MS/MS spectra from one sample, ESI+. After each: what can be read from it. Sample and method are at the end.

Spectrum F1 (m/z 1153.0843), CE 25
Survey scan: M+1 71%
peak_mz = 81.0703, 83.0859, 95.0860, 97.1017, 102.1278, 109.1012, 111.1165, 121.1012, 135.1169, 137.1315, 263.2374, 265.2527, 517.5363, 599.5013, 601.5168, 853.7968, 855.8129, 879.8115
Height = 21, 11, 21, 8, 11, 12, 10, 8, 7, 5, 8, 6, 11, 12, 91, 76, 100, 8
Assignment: Best ion formula, uncertain: C75H142NO6+. Retention time: 18.5 min.

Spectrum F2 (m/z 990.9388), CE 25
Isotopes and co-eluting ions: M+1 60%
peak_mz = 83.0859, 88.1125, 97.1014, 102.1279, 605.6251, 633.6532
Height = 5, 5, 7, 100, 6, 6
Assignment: Best ion formula, uncertain: C63H124NO6+. The call may need more than this one scan. (p = 0.61). Retention time: 18.7 min.
Peak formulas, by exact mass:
  m/z 83.0859 C6H11+
  m/z 97.1014 C7H13+
  m/z 605.6251 C41H81O2+
  m/z 633.6532 C43H85O2+

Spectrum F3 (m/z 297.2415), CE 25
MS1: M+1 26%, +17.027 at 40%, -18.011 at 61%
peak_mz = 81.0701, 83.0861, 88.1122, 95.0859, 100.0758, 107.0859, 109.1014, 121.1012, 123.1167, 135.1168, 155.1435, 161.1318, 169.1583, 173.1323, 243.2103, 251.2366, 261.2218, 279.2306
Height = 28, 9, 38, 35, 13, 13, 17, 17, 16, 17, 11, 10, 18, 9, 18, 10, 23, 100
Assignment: Composition C18H33O3+; not identified further. (p = 1.00). Retention time: 18.6 min.
Peak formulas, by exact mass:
  m/z 81.0701 C6H9+
  m/z 83.0861 C6H11+
  m/z 95.0859 C7H11+
  m/z 107.0859 C8H11+
  m/z 109.1014 C8H13+
  m/z 121.1012 C9H13+
  m/z 123.1167 C9H15+
  m/z 135.1168 C10H15+
  m/z 155.1435 C10H19O+
  m/z 161.1318 C12H17+
  m/z 169.1583 C11H21O+
  m/z 243.2103 C18H27+
  m/z 251.2366 C17H31O+
  m/z 261.2218 C18H29O+

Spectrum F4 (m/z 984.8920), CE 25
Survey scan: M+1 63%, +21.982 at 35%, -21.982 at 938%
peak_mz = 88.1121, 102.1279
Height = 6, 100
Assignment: Best ion formula, uncertain: C63H118NO6+. (p = 0.86). Retention time: 18.4 min.

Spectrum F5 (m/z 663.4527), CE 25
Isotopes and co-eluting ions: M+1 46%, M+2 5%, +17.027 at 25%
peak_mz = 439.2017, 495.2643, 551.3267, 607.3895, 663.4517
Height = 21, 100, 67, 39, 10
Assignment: Composition C42H64O4P+; not identified further. Retention time: 18.3 min.

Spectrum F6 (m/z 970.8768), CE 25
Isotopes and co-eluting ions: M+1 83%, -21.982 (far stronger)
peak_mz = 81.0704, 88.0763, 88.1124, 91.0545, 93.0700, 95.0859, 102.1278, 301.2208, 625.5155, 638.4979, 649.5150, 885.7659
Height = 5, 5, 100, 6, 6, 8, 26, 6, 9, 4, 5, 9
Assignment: Best ion formula, uncertain: C60H117NNaO6+. This ion alone may not settle the call. (p = 0.79). Retention time: 18.4 min.
Peak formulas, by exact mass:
  m/z 81.0704 C6H9+
  m/z 88.0763 C4H10NO+
  m/z 88.1124 C5H14N+
  m/z 91.0545 C7H7+
  m/z 93.0700 C7H9+
  m/z 95.0859 C7H11+
  m/z 102.1278 C6H16N+

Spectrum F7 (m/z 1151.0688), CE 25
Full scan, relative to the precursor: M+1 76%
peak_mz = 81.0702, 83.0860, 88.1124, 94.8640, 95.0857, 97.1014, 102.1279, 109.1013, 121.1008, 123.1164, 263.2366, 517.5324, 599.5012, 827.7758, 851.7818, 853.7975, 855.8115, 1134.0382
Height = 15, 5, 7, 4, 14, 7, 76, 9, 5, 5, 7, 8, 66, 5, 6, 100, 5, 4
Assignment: Best ion formula, uncertain: C75H140NO6+. Retention time: 18.3 min.

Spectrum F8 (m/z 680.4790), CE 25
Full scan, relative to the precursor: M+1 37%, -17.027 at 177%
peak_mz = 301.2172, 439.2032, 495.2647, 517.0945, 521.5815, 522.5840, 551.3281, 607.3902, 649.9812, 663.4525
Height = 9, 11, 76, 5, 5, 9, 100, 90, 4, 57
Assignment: Likely Tris(2,4-di-tert-butylphenyl)phosphate, CC(C)(C)c1ccc(OP(=O)(Oc2ccc(C(C)(C)C)cc2C(C)(C)C)Oc2ccc(C(C)(C)C)cc2C(C)(C)C)c(C(C)(C)C)c1 or a close isomer (C42H63O4P, [M+NH4]+). (p = 0.76). Retention time: 18.4 min.
Peak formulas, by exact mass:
  m/z 439.2032 C26H32O4P+
  m/z 495.2647 C30H40O4P+
  m/z 551.3281 C34H48O4P+
  m/z 607.3902 C38H56O4P+
  m/z 663.4525 C42H64O4P+
Structure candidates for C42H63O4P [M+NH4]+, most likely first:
  Tris(2,4-di-tert-butylphenyl)phosphate, CC(C)(C)c1ccc(OP(=O)(Oc2ccc(C(C)(C)C)cc2C(C)(C)C)Oc2ccc(C(C)(C)C)cc2C(C)(C)C)c(C(C)(C)C)c1: 36%
  tris(3,5-ditert-butylphenyl) phosphate, CC(C)(C)c1cc(OP(=O)(Oc2cc(C(C)(C)C)cc(C(C)(C)C)c2)Oc2cc(C(C)(C)C)cc(C(C)(C)C)c2)cc(C(C)(C)C)c1: 4%
  not listed: 60%

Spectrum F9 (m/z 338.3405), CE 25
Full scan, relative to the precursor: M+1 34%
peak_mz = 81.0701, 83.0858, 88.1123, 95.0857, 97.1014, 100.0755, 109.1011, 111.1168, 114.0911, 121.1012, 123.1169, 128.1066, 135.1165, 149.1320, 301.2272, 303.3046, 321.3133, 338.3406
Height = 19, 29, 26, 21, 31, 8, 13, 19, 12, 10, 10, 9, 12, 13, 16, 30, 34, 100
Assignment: Composition C22H44NO+; not identified further. (p = 1.00). Retention time: 18.5 min.
Peak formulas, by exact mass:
  m/z 81.0701 C6H9+
  m/z 83.0858 C6H11+
  m/z 88.1123 C5H14N+
  m/z 95.0857 C7H11+
  m/z 97.1014 C7H13+
  m/z 100.0755 C5H10NO+
  m/z 109.1011 C8H13+
  m/z 111.1168 C8H15+
  m/z 114.0911 C6H12NO+
  m/z 121.1012 C9H13+
  m/z 123.1169 C9H15+
  m/z 128.1066 C7H14NO+
  m/z 135.1165 C10H15+
  m/z 149.1320 C11H17+
  m/z 303.3046 C22H39+
  m/z 338.3406 precursor

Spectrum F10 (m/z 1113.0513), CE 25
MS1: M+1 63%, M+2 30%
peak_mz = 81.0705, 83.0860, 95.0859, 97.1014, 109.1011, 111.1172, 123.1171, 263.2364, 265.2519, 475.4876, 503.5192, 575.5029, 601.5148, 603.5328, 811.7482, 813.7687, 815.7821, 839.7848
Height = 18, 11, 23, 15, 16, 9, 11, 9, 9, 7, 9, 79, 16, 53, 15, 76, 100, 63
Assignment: Composition C72H138NO6+; not identified further. Retention time: 18.4 min.

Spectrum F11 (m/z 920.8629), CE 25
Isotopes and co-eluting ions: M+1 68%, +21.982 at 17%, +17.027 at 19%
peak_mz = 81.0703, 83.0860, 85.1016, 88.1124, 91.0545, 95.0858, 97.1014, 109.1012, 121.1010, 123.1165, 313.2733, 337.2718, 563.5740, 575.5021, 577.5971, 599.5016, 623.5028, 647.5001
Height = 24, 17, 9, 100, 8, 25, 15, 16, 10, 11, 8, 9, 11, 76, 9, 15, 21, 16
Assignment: Best ion formula, uncertain: C58H114NO6+. (p = 0.80). Retention time: 18.3 min.
Peak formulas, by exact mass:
  m/z 81.0703 C6H9+
  m/z 83.0860 C6H11+
  m/z 85.1016 C6H13+
  m/z 91.0545 C7H7+
  m/z 95.0858 C7H11+
  m/z 97.1014 C7H13+
  m/z 109.1012 C8H13+
  m/z 121.1010 C9H13+
  m/z 123.1165 C9H15+
  m/z 313.2733 C19H37O3+

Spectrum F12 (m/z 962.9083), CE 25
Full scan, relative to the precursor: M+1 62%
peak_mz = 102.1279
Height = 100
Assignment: Best ion formula, uncertain: C61H120NO6+. (p = 0.85). Retention time: 18.3 min.

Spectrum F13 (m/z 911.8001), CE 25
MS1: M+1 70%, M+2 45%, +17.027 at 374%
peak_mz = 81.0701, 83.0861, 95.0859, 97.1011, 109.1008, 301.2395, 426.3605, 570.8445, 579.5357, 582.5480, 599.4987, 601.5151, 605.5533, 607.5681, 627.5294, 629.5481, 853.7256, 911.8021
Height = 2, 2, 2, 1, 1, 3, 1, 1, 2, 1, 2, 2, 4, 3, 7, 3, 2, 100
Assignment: A weak lead: HexCer 48:2;O2, C54H103NO8, [M+NH4]+. The call may need more than this one scan. (p = 0.54). Retention time: 18.4 min.
Peak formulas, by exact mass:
  m/z 81.0701 C6H9+
  m/z 83.0861 C6H11+
  m/z 95.0859 C7H11+
  m/z 97.1011 C7H13+
  m/z 109.1008 C8H13+
  m/z 301.2395 C20H31NO+•
  m/z 426.3605 C28H46N2O+•
  m/z 579.5357 C37H71O4+
  m/z 582.5480 C36H72NO4+
  m/z 599.4987 C34H67N2O6+
  m/z 601.5151 C34H69N2O6+
  m/z 605.5533 C39H73O4+
  m/z 607.5681 C39H75O4+
  m/z 627.5294 C36H71N2O6+
  m/z 629.5481 C36H73N2O6+
  m/z 853.7256 C50H97N2O8+
  m/z 911.8021 precursor

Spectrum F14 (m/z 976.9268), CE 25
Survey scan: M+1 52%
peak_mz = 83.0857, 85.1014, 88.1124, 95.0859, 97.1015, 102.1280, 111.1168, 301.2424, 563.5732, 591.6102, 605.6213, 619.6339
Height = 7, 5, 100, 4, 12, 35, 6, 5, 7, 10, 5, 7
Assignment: Best ion formula, uncertain: C62H122NO6+. The call may need more than this one scan. (p = 0.66). Retention time: 18.6 min.
Peak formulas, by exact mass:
  m/z 83.0857 C6H11+
  m/z 85.1014 C6H13+
  m/z 95.0859 C7H11+
  m/z 97.1015 C7H13+
  m/z 111.1168 C8H15+
  m/z 591.6102 C40H79O2+

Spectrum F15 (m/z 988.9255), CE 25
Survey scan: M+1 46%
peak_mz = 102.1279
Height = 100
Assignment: Best ion formula, uncertain: C63H122NO6+. (p = 0.80). Retention time: 18.4 min.

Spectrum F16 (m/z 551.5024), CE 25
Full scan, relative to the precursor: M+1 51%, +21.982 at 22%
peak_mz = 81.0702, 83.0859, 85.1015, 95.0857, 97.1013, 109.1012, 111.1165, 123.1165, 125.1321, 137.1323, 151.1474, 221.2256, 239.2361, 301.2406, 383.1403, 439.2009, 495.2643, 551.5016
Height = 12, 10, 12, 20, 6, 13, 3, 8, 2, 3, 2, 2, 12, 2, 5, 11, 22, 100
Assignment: Composition C35H67O4+; not identified further. (p = 1.00). Retention time: 18.3 min.
Peak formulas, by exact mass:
  m/z 81.0702 C6H9+
  m/z 83.0859 C6H11+
  m/z 85.1015 C6H13+
  m/z 95.0857 C7H11+
  m/z 97.1013 C7H13+
  m/z 109.1012 C8H13+
  m/z 111.1165 C8H15+
  m/z 123.1165 C9H15+
  m/z 125.1321 C9H17+
  m/z 137.1323 C10H17+
  m/z 151.1474 C11H19+
  m/z 551.5016 precursor

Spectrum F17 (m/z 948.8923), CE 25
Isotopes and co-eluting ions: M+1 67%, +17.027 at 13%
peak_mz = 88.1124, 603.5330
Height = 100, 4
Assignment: Best ion formula, uncertain: C60H118NO6+. A better scan would help confirm this. (p = 0.80). Retention time: 18.5 min.

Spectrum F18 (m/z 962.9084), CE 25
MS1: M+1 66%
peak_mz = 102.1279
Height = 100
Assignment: Best ion formula, uncertain: C61H120NO6+. (p = 0.85). Retention time: 18.7 min.

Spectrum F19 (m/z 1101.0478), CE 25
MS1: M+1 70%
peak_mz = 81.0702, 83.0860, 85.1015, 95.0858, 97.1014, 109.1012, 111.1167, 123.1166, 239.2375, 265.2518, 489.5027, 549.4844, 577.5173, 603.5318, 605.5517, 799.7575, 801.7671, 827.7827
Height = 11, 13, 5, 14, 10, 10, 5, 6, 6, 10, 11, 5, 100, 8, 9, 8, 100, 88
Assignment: Composition C71H138NO6+; not identified further. Retention time: 18.4 min.

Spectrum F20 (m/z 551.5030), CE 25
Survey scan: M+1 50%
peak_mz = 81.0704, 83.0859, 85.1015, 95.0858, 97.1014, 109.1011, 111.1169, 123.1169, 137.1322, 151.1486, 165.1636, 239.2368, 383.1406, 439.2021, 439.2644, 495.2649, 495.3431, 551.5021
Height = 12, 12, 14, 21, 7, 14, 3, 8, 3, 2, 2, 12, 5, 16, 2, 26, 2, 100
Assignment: Composition C35H67O4+; not identified further. (p = 1.00). Retention time: 18.7 min.
Peak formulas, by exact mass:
  m/z 81.0704 C6H9+
  m/z 83.0859 C6H11+
  m/z 85.1015 C6H13+
  m/z 95.0858 C7H11+
  m/z 97.1014 C7H13+
  m/z 109.1011 C8H13+
  m/z 111.1169 C8H15+
  m/z 123.1169 C9H15+
  m/z 137.1322 C10H17+
  m/z 151.1486 C11H19+
  m/z 165.1636 C12H21+
  m/z 239.2368 C16H31O+
  m/z 551.5021 precursor

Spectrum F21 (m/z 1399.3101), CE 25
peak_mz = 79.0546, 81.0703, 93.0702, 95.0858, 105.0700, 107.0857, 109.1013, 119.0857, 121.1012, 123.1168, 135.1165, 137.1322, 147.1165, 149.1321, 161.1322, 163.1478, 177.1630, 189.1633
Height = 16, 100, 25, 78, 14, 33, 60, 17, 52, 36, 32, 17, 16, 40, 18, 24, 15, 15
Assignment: Best ion formula, uncertain: C100H168NO+. This ion alone may not settle the call. (p = 0.55). Retention time: 18.5 min.
Peak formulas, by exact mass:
  m/z 79.0546 C6H7+
  m/z 81.0703 C6H9+
  m/z 93.0702 C7H9+
  m/z 95.0858 C7H11+
  m/z 105.0700 C8H9+
  m/z 107.0857 C8H11+
  m/z 109.1013 C8H13+
  m/z 119.0857 C9H11+
  m/z 121.1012 C9H13+
  m/z 123.1168 C9H15+
  m/z 135.1165 C10H15+
  m/z 137.1322 C10H17+
  m/z 147.1165 C11H15+
  m/z 149.1321 C11H17+
  m/z 161.1322 C12H17+
  m/z 163.1478 C12H19+
  m/z 189.1633 C14H21+

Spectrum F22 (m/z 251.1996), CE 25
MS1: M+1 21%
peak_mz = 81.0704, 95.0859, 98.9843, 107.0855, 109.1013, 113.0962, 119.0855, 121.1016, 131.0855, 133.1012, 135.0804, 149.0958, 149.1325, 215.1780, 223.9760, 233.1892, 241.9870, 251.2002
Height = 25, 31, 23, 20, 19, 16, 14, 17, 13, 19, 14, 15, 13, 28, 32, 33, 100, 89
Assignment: Composition C16H27O2+; not identified further. (p = 0.91). Retention time: 18.3 min.
Peak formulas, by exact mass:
  m/z 81.0704 C6H9+
  m/z 95.0859 C7H11+
  m/z 107.0855 C8H11+
  m/z 109.1013 C8H13+
  m/z 113.0962 C7H13O+
  m/z 119.0855 C9H11+
  m/z 121.1016 C9H13+
  m/z 131.0855 C10H11+
  m/z 133.1012 C10H13+
  m/z 135.0804 C9H11O+
  m/z 149.0958 C10H13O+
  m/z 149.1325 C11H17+
  m/z 251.2002 precursor

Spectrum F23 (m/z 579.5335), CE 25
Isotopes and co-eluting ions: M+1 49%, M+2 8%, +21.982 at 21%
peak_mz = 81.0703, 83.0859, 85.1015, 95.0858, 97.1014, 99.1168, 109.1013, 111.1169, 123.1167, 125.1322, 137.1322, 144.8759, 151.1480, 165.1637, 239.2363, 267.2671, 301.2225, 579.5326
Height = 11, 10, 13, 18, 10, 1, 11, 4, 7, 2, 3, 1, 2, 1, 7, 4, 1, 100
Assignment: C37H71O4+; most likely C37H72O5 as [M+H-H2O]+. No structure assigned. (p = 0.87). Retention time: 18.8 min.
Peak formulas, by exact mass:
  m/z 81.0703 C6H9+
  m/z 83.0859 C6H11+
  m/z 85.1015 C6H13+
  m/z 95.0858 C7H11+
  m/z 97.1014 C7H13+
  m/z 99.1168 C7H15+
  m/z 109.1013 C8H13+
  m/z 111.1169 C8H15+
  m/z 123.1167 C9H15+
  m/z 125.1322 C9H17+
  m/z 137.1322 C10H17+
  m/z 151.1480 C11H19+
  m/z 165.1637 C12H21+
  m/z 579.5326 precursor

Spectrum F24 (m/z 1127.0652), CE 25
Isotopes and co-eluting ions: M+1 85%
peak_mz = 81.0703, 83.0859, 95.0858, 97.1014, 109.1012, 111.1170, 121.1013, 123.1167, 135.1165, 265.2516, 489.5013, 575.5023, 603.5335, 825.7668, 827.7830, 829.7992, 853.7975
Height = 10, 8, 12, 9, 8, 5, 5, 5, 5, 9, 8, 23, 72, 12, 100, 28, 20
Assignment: Best ion formula, uncertain: C73H140NO6+. Retention time: 18.4 min.
Peak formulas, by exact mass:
  m/z 81.0703 C6H9+
  m/z 83.0859 C6H11+
  m/z 95.0858 C7H11+
  m/z 97.1014 C7H13+
  m/z 109.1012 C8H13+
  m/z 111.1170 C8H15+
  m/z 121.1013 C9H13+
  m/z 123.1167 C9H15+
  m/z 135.1165 C10H15+
  m/z 827.7830 C55H103O4+
  m/z 829.7992 C55H105O4+

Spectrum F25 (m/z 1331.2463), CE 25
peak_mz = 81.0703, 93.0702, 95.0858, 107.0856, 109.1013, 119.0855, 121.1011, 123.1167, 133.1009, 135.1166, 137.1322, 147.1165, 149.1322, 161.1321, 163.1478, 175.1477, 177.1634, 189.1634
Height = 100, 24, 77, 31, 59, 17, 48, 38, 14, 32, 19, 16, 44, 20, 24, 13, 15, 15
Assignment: Small ions: 163.1478 C12H19+, 161.1321 C12H17+, 149.1322 C11H17+, 147.1165 C11H15+, 137.1322 C10H17+, 135.1166 C10H15+, 133.1009 C10H13+, 123.1167 C9H15+, 121.1011 C9H13+, 119.0855 C9H11+, 109.1013 C8H13+, 107.0856 C8H11+, 95.0858 C7H11+, 93.0702 C7H9+, 81.0703 C6H9+. Formula: undetermined. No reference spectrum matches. Retention time: 18.4 min.

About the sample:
Species: Mus musculus
Instrument: Thermo Q Exactive Plus Orbitrap
Time: 3 h NAC
Treatment: 24 h fasting then N-acetylcysteine
Method: positive mode, reversed phase C18
Genotype: wild type
Material: liver
Run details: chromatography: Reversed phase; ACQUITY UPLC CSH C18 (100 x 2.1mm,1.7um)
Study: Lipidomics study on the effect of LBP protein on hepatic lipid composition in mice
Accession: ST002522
